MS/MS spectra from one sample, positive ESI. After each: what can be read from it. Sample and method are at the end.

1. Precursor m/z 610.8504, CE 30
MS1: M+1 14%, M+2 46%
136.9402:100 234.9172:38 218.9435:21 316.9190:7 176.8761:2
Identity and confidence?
Likely inorganic or metal-containing ion. (p = 0.80). tR 0.4 min.

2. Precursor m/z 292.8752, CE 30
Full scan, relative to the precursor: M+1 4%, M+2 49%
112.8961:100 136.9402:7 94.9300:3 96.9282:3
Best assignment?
Likely salt cluster ion: C2H6O6ClPNaK2+. (p = 0.95). tR 0.4 min.

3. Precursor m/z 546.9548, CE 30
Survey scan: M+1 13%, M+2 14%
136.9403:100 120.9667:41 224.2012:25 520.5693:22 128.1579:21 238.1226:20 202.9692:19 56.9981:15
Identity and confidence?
Likely inorganic or metal-containing ion. A better scan would help confirm this. (p = 0.78). tR 0.4 min.

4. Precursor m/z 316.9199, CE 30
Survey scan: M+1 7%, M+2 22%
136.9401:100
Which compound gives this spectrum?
Likely salt cluster ion: C4H9O8PNaK2+. (p = 0.95). tR 0.4 min.

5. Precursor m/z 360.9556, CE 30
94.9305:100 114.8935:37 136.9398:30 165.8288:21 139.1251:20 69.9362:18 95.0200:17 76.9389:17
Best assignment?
Likely inorganic or metal-containing ion. (p = 0.65) The spectrum may be mixed. tR 0.4 min.

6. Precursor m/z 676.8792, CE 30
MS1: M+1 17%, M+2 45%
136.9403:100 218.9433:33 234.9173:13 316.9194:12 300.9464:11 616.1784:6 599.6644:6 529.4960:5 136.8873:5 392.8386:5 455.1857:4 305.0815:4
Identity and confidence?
Likely inorganic or metal-containing ion. (p = 0.80). tR 0.4 min.

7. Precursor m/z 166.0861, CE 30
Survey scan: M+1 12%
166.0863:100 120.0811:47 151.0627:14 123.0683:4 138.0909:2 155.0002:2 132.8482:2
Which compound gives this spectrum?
Likely formula C9H11NO2 ([M+H]+, ion C9H12NO2+). (p = 0.84). tR 0.4 min.
Peak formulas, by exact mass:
120.0811 C8H10N+ (CH2O2 lost)
151.0627 C8H9NO2+•
166.0863 C9H12NO2+ (precursor)
Chance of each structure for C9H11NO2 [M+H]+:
Phenylalanine, NC(Cc1ccccc1)C(=O)O (0.15)
other (0.85)

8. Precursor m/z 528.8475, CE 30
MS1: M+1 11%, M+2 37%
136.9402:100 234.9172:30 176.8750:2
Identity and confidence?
Likely inorganic or metal-containing ion. (p = 0.80). tR 0.4 min.

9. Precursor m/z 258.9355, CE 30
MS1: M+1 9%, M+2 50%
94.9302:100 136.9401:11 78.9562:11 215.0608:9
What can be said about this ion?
Likely salt cluster ion: C4H7O5Na2K2+. (p = 0.97). tR 0.4 min.

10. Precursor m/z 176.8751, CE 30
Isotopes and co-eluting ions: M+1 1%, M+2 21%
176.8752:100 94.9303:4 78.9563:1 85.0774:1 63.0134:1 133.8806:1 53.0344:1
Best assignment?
Likely inorganic or metal-containing ion. (p = 0.65). tR 0.4 min.

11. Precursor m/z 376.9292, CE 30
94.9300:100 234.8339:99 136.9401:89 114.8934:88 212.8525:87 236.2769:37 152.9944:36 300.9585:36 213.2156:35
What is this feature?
Likely inorganic or metal-containing ion. (p = 0.80) The spectrum may be mixed. tR 0.4 min.

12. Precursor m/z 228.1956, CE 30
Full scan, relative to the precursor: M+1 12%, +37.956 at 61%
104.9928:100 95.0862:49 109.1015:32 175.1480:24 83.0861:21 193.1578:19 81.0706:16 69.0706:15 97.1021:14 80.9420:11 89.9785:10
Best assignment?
Composition C13H26NO2+; not identified further. (p = 1.00). tR 0.4 min.
Peak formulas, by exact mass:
69.0706 C5H9+ (C8H17NO2 lost)
81.0706 C6H9+ (C7H17NO2 lost)
83.0861 C6H11+ (C7H15NO2 lost)
95.0862 C7H11+ (C6H15NO2 lost)
97.1021 C7H13+ (C6H13NO2 lost)
109.1015 C8H13+ (C5H13NO2 lost)
175.1480 C13H19+ (2 H2O + NH3 lost)

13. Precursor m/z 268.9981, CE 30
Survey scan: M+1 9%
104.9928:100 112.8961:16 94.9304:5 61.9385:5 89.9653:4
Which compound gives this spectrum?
Likely salt cluster ion: C6H9O6Na4+. A better scan would help confirm this. (p = 0.95). tR 0.4 min.

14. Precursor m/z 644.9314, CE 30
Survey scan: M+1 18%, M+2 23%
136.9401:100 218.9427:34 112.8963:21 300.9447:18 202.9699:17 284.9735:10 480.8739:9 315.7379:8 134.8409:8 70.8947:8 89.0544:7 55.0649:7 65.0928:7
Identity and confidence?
Likely inorganic or metal-containing ion. (p = 0.80). tR 0.4 min.

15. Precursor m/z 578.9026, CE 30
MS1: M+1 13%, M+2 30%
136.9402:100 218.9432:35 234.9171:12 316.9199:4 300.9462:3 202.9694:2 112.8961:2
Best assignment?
Likely inorganic or metal-containing ion. (p = 0.80). tR 0.4 min.

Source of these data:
Source: Homo sapiens
Mass spectrometer: Thermo Q Exactive Orbitrap
Material: whole blood
Clinical group: maple syrup urine disease
Method: reversed-phase C18, positive mode
Extract: methanol
This injection: disease state: MSUD; sample source: Whole blood
Study: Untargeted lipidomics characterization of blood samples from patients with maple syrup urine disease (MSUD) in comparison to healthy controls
